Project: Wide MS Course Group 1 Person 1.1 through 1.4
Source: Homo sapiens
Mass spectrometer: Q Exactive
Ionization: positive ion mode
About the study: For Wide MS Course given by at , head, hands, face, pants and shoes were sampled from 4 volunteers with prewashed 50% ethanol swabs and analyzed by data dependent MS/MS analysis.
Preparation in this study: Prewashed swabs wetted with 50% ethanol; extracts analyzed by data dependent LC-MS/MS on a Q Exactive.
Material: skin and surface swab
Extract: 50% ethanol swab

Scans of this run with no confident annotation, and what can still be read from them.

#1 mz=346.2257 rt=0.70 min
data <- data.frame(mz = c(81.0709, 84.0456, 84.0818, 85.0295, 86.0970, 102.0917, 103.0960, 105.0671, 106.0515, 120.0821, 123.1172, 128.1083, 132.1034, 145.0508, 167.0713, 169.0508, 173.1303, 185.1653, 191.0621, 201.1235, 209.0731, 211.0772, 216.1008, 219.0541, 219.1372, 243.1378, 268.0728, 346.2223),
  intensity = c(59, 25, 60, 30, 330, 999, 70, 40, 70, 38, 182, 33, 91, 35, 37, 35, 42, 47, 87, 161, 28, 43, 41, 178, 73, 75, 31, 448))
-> Small ions: 123.1172 C9H15+, 102.0917 C5H12NO+, 86.0970 C5H12N+.

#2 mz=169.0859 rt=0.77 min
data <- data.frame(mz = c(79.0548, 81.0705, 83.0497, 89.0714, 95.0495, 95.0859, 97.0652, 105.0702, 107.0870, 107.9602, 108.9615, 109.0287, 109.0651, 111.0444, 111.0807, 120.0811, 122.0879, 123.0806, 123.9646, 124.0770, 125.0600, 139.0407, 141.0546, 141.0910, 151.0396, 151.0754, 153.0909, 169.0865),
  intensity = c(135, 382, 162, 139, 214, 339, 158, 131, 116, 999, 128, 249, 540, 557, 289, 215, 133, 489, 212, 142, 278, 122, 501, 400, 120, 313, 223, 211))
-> Precursor loses CO to 141.0910, C2H4 to 141.0546, CH2O2 to 123.0806, C2H4O2 to 109.0651. Small ions: 125.0600 C7H9O2+, 123.0806 C8H11O+, 120.0811 C8H10N+, 111.0807 C7H11O+, 111.0444 C6H7O2+, 109.0651 C7H9O+, 109.0287 C6H5O2+, 105.0702 C8H9+, 97.0652 C6H9O+, 95.0859 C7H11+, 95.0495 C6H7O+, 89.0714 C3H9N2O+, 83.0497 C5H7O+, 81.0705 C6H9+, 79.0548 C6H7+.

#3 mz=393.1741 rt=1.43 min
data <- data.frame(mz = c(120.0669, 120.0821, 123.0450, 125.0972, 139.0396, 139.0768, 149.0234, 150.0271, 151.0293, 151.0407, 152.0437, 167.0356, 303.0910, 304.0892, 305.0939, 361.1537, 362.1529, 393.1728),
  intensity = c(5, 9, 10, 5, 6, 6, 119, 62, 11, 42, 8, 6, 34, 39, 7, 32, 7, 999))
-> Small ions: 139.0396 C7H7O3+, 123.0450 C7H7O2+.

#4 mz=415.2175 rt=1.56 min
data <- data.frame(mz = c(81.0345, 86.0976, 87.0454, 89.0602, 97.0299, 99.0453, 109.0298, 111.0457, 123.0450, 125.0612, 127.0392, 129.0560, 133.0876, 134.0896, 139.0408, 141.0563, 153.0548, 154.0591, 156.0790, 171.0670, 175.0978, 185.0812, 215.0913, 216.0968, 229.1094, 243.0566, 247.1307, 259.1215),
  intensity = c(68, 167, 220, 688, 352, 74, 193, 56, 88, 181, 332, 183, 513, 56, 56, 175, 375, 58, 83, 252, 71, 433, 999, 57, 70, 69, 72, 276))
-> Small ions: 153.0548 C8H9O3+, 127.0392 C6H7O3+, 89.0602 C4H9O2+.

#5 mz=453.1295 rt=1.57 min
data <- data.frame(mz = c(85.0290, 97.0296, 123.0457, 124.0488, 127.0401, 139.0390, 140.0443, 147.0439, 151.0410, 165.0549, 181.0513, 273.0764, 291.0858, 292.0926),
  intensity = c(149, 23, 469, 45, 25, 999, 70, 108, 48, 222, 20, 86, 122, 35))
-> Small ions: 139.0390 C7H7O3+, 85.0290 C4H5O2+.

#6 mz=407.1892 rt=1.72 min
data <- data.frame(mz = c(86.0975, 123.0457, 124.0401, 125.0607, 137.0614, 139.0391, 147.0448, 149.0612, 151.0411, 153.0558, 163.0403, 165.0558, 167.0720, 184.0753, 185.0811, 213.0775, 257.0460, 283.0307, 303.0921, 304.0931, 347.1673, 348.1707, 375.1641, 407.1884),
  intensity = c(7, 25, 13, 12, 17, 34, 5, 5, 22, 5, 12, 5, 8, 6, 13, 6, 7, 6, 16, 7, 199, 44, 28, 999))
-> Precursor loses CH4O to 375.1641, C2H4O2 to 347.1673. Small ions: 139.0391 C7H7O3+, 124.0401 C6H6NO2+.

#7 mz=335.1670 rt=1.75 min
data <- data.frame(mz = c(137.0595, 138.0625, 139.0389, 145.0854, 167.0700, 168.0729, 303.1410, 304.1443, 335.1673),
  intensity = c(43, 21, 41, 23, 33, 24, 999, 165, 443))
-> Tentative formulas, best first: C19H27O3S+ 0.30. Precursor loses CH4O to 303.1410.

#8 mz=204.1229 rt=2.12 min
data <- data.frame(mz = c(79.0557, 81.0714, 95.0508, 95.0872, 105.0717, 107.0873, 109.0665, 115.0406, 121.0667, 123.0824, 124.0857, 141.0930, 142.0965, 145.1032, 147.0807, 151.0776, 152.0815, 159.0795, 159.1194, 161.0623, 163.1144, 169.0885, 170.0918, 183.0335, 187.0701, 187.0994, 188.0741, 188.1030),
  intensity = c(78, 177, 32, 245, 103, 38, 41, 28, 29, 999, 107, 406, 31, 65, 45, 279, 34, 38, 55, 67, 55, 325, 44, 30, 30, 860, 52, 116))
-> Ion formula probably C9H18NO4+. Another ion of the same compound would help confirm this. Much of the strong signal is not assigned to this ion.

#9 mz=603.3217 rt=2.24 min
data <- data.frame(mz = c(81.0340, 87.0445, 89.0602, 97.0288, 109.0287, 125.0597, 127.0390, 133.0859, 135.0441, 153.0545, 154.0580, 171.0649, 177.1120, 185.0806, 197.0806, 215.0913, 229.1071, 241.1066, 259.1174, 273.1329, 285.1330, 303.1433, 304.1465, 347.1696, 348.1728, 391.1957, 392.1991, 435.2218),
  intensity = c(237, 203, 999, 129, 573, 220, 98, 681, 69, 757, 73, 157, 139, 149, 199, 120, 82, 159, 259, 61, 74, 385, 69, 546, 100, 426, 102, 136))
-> Small ions: 127.0390 C6H7O3+, 125.0597 C7H9O2+, 109.0287 C6H5O2+, 97.0288 C5H5O2+, 89.0602 C4H9O2+, 87.0445 C4H7O2+, 81.0340 C5H5O+.

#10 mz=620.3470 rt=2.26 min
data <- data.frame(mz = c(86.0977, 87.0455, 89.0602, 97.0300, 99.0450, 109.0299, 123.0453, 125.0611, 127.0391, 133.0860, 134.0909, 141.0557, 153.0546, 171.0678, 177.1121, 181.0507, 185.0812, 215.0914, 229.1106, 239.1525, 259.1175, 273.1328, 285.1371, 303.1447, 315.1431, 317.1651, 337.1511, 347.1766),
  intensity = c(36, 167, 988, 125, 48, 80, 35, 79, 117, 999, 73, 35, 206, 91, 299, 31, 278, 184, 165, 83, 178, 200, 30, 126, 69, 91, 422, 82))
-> Small ions: 133.0860 C6H13O3+, 127.0391 C6H7O3+, 89.0602 C4H9O2+.

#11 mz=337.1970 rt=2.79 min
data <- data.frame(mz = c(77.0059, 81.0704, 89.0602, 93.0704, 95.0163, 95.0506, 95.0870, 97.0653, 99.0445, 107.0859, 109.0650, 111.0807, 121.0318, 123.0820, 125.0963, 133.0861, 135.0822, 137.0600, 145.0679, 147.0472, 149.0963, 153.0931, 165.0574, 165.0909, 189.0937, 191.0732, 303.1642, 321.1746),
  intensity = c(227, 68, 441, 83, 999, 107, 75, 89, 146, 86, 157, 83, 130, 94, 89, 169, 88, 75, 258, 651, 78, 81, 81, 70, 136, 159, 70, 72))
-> Small ions: 133.0861 C6H13O3+, 125.0963 C8H13O+, 111.0807 C7H11O+, 109.0650 C7H9O+, 107.0859 C8H11+, 99.0445 C5H7O2+, 97.0653 C6H9O+, 93.0704 C7H9+, 89.0602 C4H9O2+, 81.0704 C6H9+.

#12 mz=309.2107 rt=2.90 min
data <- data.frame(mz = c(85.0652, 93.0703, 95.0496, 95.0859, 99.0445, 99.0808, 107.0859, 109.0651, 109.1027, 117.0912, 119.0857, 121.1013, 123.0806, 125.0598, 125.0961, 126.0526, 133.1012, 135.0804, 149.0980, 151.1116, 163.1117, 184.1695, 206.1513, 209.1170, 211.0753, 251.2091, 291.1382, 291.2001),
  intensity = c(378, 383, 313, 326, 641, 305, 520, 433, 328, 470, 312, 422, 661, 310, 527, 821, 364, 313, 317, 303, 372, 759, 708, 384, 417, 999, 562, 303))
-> Precursor loses H2O to 291.2001. Small ions: 133.1012 C10H13+, 121.1013 C9H13+, 119.0857 C9H11+, 117.0912 C6H13O2+, 109.0651 C7H9O+, 107.0859 C8H11+, 99.0808 C6H11O+, 99.0445 C5H7O2+, 95.0859 C7H11+, 95.0496 C6H7O+, 93.0703 C7H9+, 85.0652 C5H9O+.

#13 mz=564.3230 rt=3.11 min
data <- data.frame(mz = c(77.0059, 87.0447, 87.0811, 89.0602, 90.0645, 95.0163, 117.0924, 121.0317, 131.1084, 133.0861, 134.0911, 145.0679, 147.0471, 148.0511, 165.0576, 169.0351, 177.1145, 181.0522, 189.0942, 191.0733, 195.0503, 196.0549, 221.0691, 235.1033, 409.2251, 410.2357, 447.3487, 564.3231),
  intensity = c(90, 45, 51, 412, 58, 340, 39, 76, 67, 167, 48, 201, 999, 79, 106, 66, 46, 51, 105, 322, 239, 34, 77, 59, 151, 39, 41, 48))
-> Small ions: 133.0861 C6H13O3+, 89.0602 C4H9O2+, 87.0811 C5H11O+.

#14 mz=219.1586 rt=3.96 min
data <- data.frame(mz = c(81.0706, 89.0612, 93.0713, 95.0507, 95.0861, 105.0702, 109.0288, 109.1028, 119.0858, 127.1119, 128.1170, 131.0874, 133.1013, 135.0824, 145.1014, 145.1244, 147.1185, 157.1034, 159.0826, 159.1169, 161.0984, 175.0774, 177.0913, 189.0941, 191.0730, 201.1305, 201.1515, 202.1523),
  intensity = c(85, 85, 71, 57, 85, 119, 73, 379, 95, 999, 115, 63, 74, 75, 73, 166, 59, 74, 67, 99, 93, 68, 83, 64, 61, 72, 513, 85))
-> Composition C11H23O4+; not identified further. Another ion of the same compound would help confirm this.

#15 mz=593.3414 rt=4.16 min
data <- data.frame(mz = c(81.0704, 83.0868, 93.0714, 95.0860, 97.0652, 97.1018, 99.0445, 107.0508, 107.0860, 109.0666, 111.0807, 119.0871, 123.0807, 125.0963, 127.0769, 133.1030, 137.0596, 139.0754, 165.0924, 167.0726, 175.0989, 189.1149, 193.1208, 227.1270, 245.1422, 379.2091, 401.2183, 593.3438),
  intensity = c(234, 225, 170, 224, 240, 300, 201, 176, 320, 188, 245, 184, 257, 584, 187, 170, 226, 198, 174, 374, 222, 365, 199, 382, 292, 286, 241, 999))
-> Small ions: 125.0963 C8H13O+, 123.0807 C8H11O+, 111.0807 C7H11O+, 107.0860 C8H11+, 99.0445 C5H7O2+, 97.1018 C7H13+, 97.0652 C6H9O+, 95.0860 C7H11+, 81.0704 C6H9+.

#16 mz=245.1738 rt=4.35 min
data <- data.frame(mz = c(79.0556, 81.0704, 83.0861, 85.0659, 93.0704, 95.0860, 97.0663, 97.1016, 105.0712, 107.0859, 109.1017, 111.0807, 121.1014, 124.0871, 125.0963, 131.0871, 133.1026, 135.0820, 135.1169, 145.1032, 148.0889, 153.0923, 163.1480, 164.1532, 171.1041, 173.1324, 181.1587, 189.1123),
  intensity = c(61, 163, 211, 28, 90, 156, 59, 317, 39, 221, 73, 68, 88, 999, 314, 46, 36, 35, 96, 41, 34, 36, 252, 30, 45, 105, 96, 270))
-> Tentatively Brassylic acid, O=C(O)CCCCCCCCCCCC(=O)O or a related isomer (C13H24O4, [M+H]+). Confidence 0.50.
Ranked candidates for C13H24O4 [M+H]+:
Brassylic acid, O=C(O)CCCCCCCCCCCC(=O)O 0.50
other 0.50
Peaks:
189.1123 C9H17O4+
181.1587 C12H21O+
173.1324 C13H17+
163.1480 C12H19+
135.1169 C10H15+
125.0963 C8H13O+
121.1014 C9H13+
111.0807 C7H11O+
109.1017 C8H13+
107.0859 C8H11+
97.1016 C7H13+
95.0860 C7H11+
93.0704 C7H9+
83.0861 C6H11+
81.0704 C6H9+

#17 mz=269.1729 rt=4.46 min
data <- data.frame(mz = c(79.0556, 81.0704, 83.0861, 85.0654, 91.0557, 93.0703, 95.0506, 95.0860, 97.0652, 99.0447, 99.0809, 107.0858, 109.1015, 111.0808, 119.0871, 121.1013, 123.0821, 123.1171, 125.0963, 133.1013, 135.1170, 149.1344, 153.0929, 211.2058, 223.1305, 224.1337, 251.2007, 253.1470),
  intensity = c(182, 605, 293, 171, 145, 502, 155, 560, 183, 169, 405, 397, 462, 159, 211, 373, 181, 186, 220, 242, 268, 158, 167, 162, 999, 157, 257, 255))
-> Precursor loses C2H6O to 223.1305. Small ions: 133.1013 C10H13+, 125.0963 C8H13O+, 121.1013 C9H13+, 99.0809 C6H11O+, 85.0654 C5H9O+, 83.0861 C6H11+.

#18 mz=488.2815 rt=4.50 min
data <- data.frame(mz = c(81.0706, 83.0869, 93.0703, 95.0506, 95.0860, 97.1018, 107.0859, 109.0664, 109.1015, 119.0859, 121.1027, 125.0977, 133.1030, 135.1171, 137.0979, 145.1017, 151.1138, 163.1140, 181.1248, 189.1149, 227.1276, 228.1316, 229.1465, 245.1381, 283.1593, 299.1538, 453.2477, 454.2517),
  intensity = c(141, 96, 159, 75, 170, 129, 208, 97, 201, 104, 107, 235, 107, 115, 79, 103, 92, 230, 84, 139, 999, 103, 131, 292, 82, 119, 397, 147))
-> Small ions: 145.1017 C11H13+, 135.1171 C10H15+, 119.0859 C9H11+, 109.1015 C8H13+, 107.0859 C8H11+, 97.1018 C7H13+, 95.0860 C7H11+, 93.0703 C7H9+, 81.0706 C6H9+.

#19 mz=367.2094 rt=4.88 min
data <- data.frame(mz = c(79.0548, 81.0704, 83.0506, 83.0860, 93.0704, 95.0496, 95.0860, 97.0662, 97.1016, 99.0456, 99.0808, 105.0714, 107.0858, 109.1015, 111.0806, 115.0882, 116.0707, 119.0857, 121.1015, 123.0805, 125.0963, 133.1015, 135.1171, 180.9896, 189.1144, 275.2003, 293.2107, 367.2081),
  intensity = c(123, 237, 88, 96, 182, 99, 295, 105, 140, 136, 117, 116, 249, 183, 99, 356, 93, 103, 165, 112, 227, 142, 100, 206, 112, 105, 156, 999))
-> Likely formula C18H32O6 ([M+Na]+, ion C18H32NaO6+). Another ion of the same compound would help confirm this. Confidence 0.92.
Peaks:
367.2081 C18H32NaO6+ (precursor)
293.2107 C18H29O3+
275.2003 C18H27O2+
135.1171 C10H15+
133.1015 C10H13+
125.0963 C8H13O+
123.0805 C8H11O+
121.1015 C9H13+
119.0857 C9H11+
111.0806 C7H11O+
109.1015 C8H13+
107.0858 C8H11+
99.0808 C6H11O+
97.1016 C7H13+
95.0860 C7H11+
95.0496 C6H7O+
93.0704 C7H9+
83.0860 C6H11+
81.0704 C6H9+
79.0548 C6H7+
